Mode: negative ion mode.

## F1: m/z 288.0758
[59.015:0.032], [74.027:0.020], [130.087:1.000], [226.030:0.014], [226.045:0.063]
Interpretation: Formula: undetermined. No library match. Observed at 4.5 min. Collision energy 30.

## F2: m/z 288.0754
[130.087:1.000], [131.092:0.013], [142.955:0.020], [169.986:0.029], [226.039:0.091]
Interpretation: Tentative formulas, best first: C8H20NO6P2- 0.54. If right, neutral C8H21NO6P2, [M-H]-. Assuming C8H20NO6P2-: peaks explained: 226.039 C6H14NO4P2-, 130.087 C6H12NO2-. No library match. Observed at 4.4 min. Collision energy 30.

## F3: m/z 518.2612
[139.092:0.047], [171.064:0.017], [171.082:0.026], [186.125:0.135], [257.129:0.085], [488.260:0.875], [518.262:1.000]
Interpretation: The ion is C25H36N5O7-. A better scan would help confirm this. Observed at 4.4 min. Collision energy 30.

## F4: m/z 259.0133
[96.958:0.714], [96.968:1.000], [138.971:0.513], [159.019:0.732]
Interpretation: The ion is C6H11O9S-. A better scan would help confirm this. Much of the strong signal is not assigned to this ion. Observed at 4.5 min. Collision energy 30.

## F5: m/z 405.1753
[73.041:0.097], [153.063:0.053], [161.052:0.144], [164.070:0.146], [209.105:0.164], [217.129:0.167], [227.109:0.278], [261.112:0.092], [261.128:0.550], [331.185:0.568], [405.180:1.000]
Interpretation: Likely formula C19H26N4O6 ([M-H]-, ion C19H25N4O6-). A better scan would help confirm this. Confidence 0.77. Observed at 4.6 min. Collision energy 30.
Peaks: 405.180: C19H25N4O6- precursor; 261.128: C17H15N3-•; 227.109: C15H15O2- (C4H10N4O4 lost); 217.129: C8H17N4O3- (C11H8O3 lost); 73.041: C2H5N2O-
Possible structures for C19H26N4O6 [M-H]- (probability): NC(CO)C(=O)NCC(=O)N1CCCC1C(=O)NC(Cc1ccccc1)C(=O)O (in silico), p=11%; not listed, p=89%

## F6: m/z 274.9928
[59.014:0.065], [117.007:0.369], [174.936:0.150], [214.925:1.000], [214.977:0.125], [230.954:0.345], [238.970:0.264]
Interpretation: Likely inorganic or metal-containing ion. A better scan would help confirm this. Confidence 0.78. Observed at 4.5 min. Collision energy 30.

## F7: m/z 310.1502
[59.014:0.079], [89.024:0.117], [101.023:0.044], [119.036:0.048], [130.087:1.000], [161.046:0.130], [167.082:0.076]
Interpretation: Tentative composition C12H24NO8-. Confidence 0.83. Observed at 4.4 min. Collision energy 30.
Peaks: 161.046: C6H9O5- (C6H15NO3 lost); 130.087: C6H12NO2- (C6H12O6 lost); 119.036: C4H7O4- (C8H17NO4 lost); 101.023: C4H5O3-; 89.024: C3H5O3-; 59.014: C2H3O2-

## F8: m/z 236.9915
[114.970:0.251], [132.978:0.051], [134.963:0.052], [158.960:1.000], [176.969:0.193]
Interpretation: Likely inorganic or metal-containing ion. Confidence 0.80. Observed at 4.5 min. Collision energy 30.

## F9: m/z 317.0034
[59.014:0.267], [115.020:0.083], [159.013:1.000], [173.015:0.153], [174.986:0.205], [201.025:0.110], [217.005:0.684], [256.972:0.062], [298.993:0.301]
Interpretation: Mass differences fit H2O to 298.993. By mass alone: 59.014 C2H3O2-. Formula: undetermined. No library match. Observed at 4.6 min. Collision energy 30.

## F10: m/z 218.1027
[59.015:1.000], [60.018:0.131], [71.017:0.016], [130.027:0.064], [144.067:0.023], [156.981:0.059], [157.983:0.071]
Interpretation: The ion is C9H16NO5-. A better scan would help confirm this. The spectrum may be mixed. Observed at 4.7 min. Collision energy 30.

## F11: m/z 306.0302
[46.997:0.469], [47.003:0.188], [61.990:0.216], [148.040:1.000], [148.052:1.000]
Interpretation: Tentative composition C10H12NO8S-. Another ion of the same compound would help confirm this. Confidence 0.64. Observed at 4.6 min. Collision energy 30.
Peaks: 148.040: C8H6NO2- (C2H6O6S lost); 46.997: CH3S-

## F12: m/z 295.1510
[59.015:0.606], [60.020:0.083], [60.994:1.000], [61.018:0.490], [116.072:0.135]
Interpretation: By mass alone: 116.072 C5H10NO2-, 59.015 C2H3O2-. Tentative formulas, best first: C11H23N2O7- 0.19. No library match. Observed at 4.4 min. Collision energy 30.

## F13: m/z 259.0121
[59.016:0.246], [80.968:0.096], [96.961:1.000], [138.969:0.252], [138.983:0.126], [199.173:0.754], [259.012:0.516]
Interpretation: Tentative composition C6H11O9S-. A better scan would help confirm this. Observed at 4.5 min. Collision energy 30.

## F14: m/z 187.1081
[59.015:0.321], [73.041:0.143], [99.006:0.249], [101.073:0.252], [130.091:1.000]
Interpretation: Likely formula C8H16N2O3 ([M-H]-, ion C8H15N2O3-). Much of the strong signal is not assigned to this ion. Observed at 4.5 min. Collision energy 30.

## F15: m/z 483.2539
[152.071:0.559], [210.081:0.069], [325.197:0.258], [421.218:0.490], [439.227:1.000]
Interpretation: Tentative formulas, best first: C20H39N2O11- 0.18. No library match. Observed at 4.5 min. Collision energy 30.

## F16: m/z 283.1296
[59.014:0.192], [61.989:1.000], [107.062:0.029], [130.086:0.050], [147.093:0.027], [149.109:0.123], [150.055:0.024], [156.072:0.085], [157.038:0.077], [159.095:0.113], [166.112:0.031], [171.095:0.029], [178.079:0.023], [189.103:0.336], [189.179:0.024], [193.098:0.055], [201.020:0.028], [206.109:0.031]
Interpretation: Tentative formulas, best first: C13H19N2O5- 0.71. Assuming C13H19N2O5-: fragment formulas: 193.098 C10H13N2O2-, 189.103 C11H13N2O-, 149.109 C9H13N2-, 130.086 C6H12NO2-, 59.014 C2H3O2-. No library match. Observed at 4.5 min. Collision energy 30.

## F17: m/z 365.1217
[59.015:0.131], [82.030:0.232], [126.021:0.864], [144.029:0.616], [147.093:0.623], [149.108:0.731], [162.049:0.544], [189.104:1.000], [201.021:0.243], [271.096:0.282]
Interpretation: By mass alone: 149.108 C9H13N2-, 82.030 C4H4NO-, 59.015 C2H3O2-. Formula: undetermined. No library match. Observed at 4.5 min. Collision energy 30.

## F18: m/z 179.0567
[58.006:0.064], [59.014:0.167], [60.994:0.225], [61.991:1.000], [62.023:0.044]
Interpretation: Tentative composition C6H11O6-. Much of the strong signal is not assigned to this ion. Observed at 4.4 min. Collision energy 30.

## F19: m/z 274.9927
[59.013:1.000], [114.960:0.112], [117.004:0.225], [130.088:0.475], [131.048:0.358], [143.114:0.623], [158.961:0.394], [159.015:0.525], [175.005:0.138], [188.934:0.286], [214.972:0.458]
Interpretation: Likely inorganic or metal-containing ion. A better scan would help confirm this. Confidence 0.78. Observed at 4.5 min. Collision energy 30.

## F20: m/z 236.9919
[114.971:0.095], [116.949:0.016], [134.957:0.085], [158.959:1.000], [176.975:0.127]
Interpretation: Likely inorganic or metal-containing ion. Confidence 0.80. Observed at 4.6 min. Collision energy 30.

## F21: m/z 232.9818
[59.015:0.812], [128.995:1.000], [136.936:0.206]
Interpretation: Likely inorganic or metal-containing ion. A better scan would help confirm this. Confidence 0.78. The spectrum may be mixed. Observed at 4.6 min. Collision energy 30.

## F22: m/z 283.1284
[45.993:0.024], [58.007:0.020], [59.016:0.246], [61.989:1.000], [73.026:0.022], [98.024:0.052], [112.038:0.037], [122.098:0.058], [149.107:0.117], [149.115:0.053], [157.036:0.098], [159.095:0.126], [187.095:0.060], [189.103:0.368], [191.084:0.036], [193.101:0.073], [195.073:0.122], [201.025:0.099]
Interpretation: By mass alone: 122.098 C8H12N-, 98.024 C4H4NO2-. Tentative formulas, best first: C13H19N2O5- 0.26. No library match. Observed at 4.5 min. Collision energy 30.

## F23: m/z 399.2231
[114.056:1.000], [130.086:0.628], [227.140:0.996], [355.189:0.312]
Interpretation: Likely formula C18H32N4O6 ([M-H]-, ion C18H31N4O6-). Likely class: Polypeptides. A better scan would help confirm this. Confidence 0.91. Observed at 4.4 min. Collision energy 30.
Peaks: 355.189: C17H27N2O6- (CH4N2 lost); 227.140: C11H19N2O3- (C7H12N2O3 lost); 114.056: C5H8NO2-

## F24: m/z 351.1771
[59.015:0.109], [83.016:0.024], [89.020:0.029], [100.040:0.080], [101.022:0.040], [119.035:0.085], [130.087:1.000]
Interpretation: Tentative composition C14H27N2O8-. Confidence 0.52. Observed at 4.4 min. Collision energy 30.
Peaks: 130.087: C6H12NO2-; 119.035: C4H7O4-; 100.040: C4H6NO2-

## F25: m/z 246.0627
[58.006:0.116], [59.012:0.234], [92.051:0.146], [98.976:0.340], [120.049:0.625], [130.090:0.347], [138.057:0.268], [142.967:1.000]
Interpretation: By mass alone: 138.057 C7H8NO2-. Formula: undetermined. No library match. Observed at 4.5 min. Collision energy 30.

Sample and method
Species named by the depositors: Galaxea fascicularis, Clavularia inflata
Mass spectrometer: ABI Sciex 6600 TripleTOF
Method: HILIC, negative mode
Time: 72 h
Material: whole coral holobiont
Treatment: heat stress (33 °C)
Run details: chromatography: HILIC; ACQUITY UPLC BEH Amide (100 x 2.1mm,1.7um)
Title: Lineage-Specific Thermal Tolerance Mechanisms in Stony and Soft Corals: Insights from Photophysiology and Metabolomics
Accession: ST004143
